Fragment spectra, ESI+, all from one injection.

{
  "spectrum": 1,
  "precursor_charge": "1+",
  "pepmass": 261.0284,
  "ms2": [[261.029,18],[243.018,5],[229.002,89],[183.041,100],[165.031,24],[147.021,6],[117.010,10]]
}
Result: Reads as calcium adduct ion (CaC8H13O7+). Observed at 2.4 min.

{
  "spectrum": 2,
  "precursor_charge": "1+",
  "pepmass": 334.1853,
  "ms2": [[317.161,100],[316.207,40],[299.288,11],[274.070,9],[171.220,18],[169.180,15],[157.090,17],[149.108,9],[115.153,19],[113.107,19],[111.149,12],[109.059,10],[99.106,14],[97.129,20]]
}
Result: By mass alone: 149.108 C9H13N2+, 113.107 C6H13N2+. Observed at 0.4 min.

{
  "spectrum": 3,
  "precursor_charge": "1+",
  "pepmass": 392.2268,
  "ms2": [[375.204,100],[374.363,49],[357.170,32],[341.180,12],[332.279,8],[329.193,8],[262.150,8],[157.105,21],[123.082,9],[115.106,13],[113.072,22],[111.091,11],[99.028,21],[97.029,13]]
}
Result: Tentative composition C19H30N5O4+. This scan alone may not settle the call. Observed at 1.7 min.

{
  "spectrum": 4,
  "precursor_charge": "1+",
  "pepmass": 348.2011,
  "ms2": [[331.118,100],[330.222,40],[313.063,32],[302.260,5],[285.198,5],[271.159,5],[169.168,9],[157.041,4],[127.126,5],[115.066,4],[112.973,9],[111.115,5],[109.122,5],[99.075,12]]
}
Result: Tentative composition C16H30NO7+. This scan alone may not settle the call. Much of the strong signal is not assigned to this ion. Observed at 0.5 min.

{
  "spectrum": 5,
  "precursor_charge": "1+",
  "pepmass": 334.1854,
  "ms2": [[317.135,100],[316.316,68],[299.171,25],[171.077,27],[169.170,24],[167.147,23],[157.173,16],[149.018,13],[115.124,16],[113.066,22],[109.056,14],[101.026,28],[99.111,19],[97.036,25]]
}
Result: Ion formula C15H28NO7+; adduct and structure open. This scan alone may not settle the call. Much of the strong signal is not assigned to this ion. Observed at 2.2 min.

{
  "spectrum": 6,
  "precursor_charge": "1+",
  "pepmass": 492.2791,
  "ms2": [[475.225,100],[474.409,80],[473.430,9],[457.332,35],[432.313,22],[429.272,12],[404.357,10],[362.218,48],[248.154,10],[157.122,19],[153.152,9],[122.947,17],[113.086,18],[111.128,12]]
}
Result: Tentative composition C23H42NO10+. This scan alone may not settle the call. Much of the strong signal is not assigned to this ion. Observed at 1.3 min.

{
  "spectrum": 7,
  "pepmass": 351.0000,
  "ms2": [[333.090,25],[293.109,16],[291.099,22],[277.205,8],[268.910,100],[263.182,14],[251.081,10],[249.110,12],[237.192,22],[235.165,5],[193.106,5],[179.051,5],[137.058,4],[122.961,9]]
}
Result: Reads as salt cluster ion (C8H12O8Na5+). This scan alone may not settle the call. Observed at 2.7 min.

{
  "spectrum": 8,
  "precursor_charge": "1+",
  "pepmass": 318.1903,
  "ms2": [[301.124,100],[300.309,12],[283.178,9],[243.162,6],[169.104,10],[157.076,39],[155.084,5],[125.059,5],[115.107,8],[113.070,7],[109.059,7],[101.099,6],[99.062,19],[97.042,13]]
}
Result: Ion formula C15H28NO6+; adduct and structure open. This scan alone may not settle the call. Much of the strong signal is not assigned to this ion. Observed at 0.8 min.

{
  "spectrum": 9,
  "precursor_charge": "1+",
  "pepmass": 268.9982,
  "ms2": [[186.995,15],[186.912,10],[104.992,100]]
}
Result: Reads as salt cluster ion (C6H9O6Na4+). Observed at 2.7 min.

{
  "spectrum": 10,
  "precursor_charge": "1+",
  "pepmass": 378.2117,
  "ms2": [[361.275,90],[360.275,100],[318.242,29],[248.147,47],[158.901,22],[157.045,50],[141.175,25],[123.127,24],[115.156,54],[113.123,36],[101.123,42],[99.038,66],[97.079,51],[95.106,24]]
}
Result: Tentative composition C17H32NO8+. This scan alone may not settle the call. Much of the strong signal is not assigned to this ion. Observed at 0.8 min.

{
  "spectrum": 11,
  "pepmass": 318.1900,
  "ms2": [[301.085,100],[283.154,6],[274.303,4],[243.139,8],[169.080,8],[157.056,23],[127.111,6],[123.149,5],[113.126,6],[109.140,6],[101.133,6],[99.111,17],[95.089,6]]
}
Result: Ion formula C15H28NO6+; adduct and structure open. This scan alone may not settle the call. Much of the strong signal is not assigned to this ion. Observed at 2.4 min.

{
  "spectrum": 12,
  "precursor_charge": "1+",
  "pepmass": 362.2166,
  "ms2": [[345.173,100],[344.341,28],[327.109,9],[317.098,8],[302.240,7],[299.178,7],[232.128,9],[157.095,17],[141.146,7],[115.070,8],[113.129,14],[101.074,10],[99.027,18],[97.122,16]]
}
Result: Ion formula C17H32NO7+; adduct and structure open. This scan alone may not settle the call. Much of the strong signal is not assigned to this ion. Observed at 2.2 min.

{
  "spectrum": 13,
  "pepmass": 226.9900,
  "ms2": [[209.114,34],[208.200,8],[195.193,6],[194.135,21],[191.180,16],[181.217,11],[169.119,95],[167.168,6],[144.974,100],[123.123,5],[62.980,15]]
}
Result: Reads as inorganic or metal-containing ion. This scan alone may not settle the call. Observed at 2.8 min.

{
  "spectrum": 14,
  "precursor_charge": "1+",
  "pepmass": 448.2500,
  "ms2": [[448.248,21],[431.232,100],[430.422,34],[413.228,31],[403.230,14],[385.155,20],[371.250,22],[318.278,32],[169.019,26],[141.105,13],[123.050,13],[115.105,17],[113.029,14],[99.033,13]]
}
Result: Precursor loses CH3NO to 403.230. Observed at 2.3 min.

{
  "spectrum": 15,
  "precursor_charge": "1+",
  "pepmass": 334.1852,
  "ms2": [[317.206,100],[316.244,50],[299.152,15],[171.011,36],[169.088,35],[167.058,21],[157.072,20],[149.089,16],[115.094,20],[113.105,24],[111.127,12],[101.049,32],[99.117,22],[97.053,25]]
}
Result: By mass alone: 99.117 C7H15+. Observed at 1.6 min.

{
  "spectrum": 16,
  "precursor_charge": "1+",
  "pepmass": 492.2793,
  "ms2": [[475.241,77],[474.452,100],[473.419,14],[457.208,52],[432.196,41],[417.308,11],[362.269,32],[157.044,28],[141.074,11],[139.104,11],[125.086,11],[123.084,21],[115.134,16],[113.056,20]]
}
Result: Tentative composition C23H42NO10+. This scan alone may not settle the call. Observed at 0.9 min.

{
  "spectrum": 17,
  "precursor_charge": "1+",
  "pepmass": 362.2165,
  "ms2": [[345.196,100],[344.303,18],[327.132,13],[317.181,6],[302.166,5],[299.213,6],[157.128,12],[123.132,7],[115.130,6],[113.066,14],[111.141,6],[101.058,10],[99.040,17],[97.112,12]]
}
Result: Ion formula C17H32NO7+; adduct and structure open. This scan alone may not settle the call. Much of the strong signal is not assigned to this ion. Observed at 1.4 min.

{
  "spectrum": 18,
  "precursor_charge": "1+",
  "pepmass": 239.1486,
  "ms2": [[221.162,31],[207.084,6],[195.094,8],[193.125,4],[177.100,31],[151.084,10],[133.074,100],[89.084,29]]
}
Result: Ion formula C10H23O6+; adduct and structure open. This scan alone may not settle the call. Much of the strong signal is not assigned to this ion. Observed at 2.5 min.

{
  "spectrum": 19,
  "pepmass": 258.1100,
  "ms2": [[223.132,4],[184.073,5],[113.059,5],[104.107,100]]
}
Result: By mass alone: 104.107 C5H14NO+. Commonly read as 104.107 (choline), though other structures fit. Tentative formulas, best first: C8H21NO6P+, score 0.48; C10H21KNO4+, score 0.08. Observed at 2.5 min.

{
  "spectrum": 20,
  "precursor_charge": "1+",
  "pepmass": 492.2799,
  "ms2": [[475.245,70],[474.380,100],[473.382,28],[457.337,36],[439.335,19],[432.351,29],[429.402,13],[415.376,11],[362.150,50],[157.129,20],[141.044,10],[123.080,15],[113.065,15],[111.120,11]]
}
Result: Ion formula C23H42NO10+; adduct and structure open. This scan alone may not settle the call. Observed at 2.5 min.

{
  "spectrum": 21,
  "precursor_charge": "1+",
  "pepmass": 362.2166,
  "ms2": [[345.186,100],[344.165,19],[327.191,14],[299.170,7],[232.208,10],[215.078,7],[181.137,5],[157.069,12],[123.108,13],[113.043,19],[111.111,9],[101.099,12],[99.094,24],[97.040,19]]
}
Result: Ion formula C17H32NO7+; adduct and structure open. This scan alone may not settle the call. Observed at 0.2 min.

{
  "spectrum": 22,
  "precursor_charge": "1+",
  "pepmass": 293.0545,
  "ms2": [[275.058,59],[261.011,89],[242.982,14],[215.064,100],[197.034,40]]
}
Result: Reads as inorganic or metal-containing ion. This scan alone may not settle the call. Observed at 2.5 min.

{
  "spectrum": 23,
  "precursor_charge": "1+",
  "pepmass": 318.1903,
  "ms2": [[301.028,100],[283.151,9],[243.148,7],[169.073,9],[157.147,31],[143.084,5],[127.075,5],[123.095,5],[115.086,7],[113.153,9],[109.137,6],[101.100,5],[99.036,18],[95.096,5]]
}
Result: Ion formula C15H28NO6+; adduct and structure open. This scan alone may not settle the call. Much of the strong signal is not assigned to this ion. Observed at 1.4 min.

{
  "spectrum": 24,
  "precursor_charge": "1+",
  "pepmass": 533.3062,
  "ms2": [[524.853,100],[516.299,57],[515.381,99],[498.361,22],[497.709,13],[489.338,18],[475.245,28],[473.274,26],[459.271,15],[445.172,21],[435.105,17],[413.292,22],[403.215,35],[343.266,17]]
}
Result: Tentative composition C28H46NaO8+. This scan alone may not settle the call. Much of the strong signal is not assigned to this ion. Observed at 0.6 min.

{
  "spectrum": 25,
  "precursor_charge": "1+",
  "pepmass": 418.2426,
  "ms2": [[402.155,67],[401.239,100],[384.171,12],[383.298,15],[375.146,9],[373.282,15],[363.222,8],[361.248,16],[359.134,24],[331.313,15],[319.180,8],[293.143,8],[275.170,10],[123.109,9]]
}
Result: Tentative composition C20H36NO8+. This scan alone may not settle the call. Observed at 1.6 min.

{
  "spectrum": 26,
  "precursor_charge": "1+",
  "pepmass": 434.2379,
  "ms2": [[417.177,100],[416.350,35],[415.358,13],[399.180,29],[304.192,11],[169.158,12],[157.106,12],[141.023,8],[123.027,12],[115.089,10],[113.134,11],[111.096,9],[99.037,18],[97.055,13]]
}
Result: Tentative composition C20H36NO9+. This scan alone may not settle the call. Much of the strong signal is not assigned to this ion. Observed at 1.0 min.

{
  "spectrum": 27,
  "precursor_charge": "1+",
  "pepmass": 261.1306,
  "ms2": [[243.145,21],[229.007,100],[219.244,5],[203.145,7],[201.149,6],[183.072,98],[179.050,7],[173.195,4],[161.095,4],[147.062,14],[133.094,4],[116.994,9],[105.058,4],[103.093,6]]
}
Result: Ion formula C10H22NaO6+; adduct and structure open. Another ion of the same compound would help confirm this. Observed at 2.7 min.

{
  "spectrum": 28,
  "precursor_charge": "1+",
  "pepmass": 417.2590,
  "ms2": [[401.228,100,"C22H34NaO5+ loss of CH4"],[400.334,27],[383.165,27],[373.220,12],[358.154,8],[355.135,11],[341.063,17],[169.087,7],[157.148,10],[153.065,5],[141.021,4],[123.076,9],[113.071,8],[97.092,5]]
}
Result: Tentative composition C23H38NaO5+. This scan alone may not settle the call. Observed at 1.1 min.
Candidates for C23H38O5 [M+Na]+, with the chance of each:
  Butaprost (free acid), CCCC1(C(O)CC=CC2C(O)CC(=O)C2CCCCCCC(=O)O)CCC1: 0.10
  not listed: 0.90

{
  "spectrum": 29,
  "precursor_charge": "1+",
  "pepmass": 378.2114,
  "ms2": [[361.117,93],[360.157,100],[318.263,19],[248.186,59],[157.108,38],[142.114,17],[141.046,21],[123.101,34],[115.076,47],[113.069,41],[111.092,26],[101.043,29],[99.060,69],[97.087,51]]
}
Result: Tentative composition C17H32NO8+. This scan alone may not settle the call. Much of the strong signal is not assigned to this ion. Observed at 1.3 min.

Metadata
Organism: Homo sapiens
Mass spectrometer: LTQ Velos ETD
Method: LC-MS/MS lipidomics, positive mode
Material: blood plasma
Dataset: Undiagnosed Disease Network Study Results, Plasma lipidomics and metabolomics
